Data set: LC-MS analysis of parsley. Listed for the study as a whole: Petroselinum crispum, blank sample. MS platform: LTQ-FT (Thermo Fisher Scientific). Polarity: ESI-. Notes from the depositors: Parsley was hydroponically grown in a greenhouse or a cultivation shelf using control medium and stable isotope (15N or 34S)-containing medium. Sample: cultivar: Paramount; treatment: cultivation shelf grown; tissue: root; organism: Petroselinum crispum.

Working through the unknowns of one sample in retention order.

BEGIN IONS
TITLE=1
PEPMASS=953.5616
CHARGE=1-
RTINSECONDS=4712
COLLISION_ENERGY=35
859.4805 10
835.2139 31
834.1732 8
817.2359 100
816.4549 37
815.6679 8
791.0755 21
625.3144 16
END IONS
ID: Ion formula C46H87N2O14P2-; adduct and structure open. This ion alone may not settle the call. Some main peaks are unassigned, so the spectrum may be mixed.

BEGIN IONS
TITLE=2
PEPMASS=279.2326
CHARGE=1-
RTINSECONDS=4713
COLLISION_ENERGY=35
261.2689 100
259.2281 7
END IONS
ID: Ion formula probably C18H31O2-. Some main peaks are unassigned, so the spectrum may be mixed.

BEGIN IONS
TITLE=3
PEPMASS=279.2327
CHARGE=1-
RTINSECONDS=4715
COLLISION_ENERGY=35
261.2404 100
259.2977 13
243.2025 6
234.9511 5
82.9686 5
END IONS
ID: Ion formula probably C18H31O2-. Some main peaks are unassigned, so the spectrum may be mixed.

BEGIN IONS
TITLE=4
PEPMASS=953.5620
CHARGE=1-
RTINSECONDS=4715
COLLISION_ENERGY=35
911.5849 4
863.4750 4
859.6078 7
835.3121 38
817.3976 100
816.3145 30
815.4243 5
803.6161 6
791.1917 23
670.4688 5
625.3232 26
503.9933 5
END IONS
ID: Ion formula C46H87N2O14P2-; adduct and structure open. This ion alone may not settle the call. Some main peaks are unassigned, so the spectrum may be mixed.

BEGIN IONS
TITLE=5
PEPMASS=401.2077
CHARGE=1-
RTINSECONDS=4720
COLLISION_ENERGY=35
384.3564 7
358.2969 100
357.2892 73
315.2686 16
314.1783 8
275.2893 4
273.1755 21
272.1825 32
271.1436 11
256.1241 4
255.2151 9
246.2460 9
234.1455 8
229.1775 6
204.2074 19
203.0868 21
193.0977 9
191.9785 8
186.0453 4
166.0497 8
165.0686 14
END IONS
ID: Ion formula probably C22H29N2O5-. Some main peaks are unassigned, so the spectrum may be mixed.

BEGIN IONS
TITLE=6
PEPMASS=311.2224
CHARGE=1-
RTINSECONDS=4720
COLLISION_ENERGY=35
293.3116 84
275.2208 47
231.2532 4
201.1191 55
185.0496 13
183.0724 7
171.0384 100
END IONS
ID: Ion formula probably C18H31O4-. Some main peaks are unassigned, so the spectrum may be mixed.

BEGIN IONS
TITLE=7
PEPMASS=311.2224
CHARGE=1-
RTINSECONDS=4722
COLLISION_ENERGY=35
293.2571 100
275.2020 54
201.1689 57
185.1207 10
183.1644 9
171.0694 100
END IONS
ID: Ion formula probably C18H31O4-. A better scan would help confirm this. Some main peaks are unassigned, so the spectrum may be mixed.

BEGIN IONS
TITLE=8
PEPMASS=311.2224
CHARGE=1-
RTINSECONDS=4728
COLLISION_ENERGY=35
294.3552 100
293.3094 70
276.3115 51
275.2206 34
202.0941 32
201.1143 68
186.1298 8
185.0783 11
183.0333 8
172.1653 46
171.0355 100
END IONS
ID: Ion formula probably C18H31O4-. Some main peaks are unassigned, so the spectrum may be mixed.

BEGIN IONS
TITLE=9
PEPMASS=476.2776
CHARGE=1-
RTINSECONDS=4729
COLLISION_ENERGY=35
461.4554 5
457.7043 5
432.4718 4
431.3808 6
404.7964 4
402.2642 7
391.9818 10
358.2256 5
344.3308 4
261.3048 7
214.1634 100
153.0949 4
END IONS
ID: Ion formula probably C23H43NO7P-. A better scan would help confirm this. Some main peaks are unassigned, so the spectrum may be mixed.

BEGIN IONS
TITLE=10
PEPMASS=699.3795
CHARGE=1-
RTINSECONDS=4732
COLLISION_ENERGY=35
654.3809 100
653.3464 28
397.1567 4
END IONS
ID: Ranked ion formulas (unconfirmed): C43H50F3N2O3- (66% of fragment height).

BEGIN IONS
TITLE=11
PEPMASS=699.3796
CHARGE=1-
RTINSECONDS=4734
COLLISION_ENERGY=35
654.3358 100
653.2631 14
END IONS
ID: Ranked ion formulas (unconfirmed): C45H51N2O5- (56% of fragment height).

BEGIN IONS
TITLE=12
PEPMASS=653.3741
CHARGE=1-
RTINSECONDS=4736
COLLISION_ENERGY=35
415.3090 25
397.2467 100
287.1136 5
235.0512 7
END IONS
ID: Ranked ion formulas (unconfirmed): C25H58N4O13P- (77% of fragment height). Under C25H58N4O13P-: fragments: 415.3090 C22H44N2O3P-, 397.2467 C17H38N2O6P-.

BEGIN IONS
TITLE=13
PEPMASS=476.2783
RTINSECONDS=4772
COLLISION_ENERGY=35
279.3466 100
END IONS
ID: Ion formula C23H43NO7P-; adduct and structure open. A better scan would help confirm this. Some main peaks are unassigned, so the spectrum may be mixed.

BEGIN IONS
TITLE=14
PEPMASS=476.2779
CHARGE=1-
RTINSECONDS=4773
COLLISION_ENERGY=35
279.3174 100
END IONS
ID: Ion formula C23H43NO7P-; adduct and structure open. A better scan would help confirm this. Some main peaks are unassigned, so the spectrum may be mixed.

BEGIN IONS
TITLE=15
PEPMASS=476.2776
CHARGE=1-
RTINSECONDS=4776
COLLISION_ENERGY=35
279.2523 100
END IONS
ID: Ion formula C23H43NO7P-; adduct and structure open. A better scan would help confirm this.

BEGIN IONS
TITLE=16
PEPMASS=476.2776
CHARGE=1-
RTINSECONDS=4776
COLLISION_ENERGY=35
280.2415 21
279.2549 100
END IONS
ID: Ion formula C23H43NO7P-; adduct and structure open. A better scan would help confirm this.

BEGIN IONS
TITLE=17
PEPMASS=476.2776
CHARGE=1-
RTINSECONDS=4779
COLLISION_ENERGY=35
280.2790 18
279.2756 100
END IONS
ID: Ion formula C23H43NO7P-; adduct and structure open. A better scan would help confirm this.

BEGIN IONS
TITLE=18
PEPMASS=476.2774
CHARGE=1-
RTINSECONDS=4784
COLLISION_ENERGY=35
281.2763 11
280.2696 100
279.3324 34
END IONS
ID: Ion formula C23H43NO7P-; adduct and structure open. A better scan would help confirm this.

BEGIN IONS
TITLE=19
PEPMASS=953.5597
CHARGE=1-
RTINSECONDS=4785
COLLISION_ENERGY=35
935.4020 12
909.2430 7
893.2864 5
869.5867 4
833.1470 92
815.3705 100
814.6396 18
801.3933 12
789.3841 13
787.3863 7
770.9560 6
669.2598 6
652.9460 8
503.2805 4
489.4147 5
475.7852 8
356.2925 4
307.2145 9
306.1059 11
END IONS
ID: Ion formula C46H87N2O14P2-; adduct and structure open. This ion alone may not settle the call. Some main peaks are unassigned, so the spectrum may be mixed. The spectrum may be mixed.

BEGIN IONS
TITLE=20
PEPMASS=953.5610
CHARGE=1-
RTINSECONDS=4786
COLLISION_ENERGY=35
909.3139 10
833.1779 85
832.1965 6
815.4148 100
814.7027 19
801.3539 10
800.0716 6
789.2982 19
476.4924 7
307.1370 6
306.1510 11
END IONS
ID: Ion formula C46H87N2O14P2-; adduct and structure open. This ion alone may not settle the call. Some main peaks are unassigned, so the spectrum may be mixed.

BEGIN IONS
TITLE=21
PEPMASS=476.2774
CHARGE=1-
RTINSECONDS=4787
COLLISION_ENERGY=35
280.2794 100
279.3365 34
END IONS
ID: Ion formula C23H43NO7P-; adduct and structure open. A better scan would help confirm this.

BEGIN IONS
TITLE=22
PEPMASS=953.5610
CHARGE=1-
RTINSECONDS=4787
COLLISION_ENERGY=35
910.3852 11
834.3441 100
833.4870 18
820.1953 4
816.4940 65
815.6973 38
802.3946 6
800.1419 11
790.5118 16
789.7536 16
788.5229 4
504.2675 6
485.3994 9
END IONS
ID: Ion formula C46H87N2O14P2-; adduct and structure open. This ion alone may not settle the call. Some main peaks are unassigned, so the spectrum may be mixed.
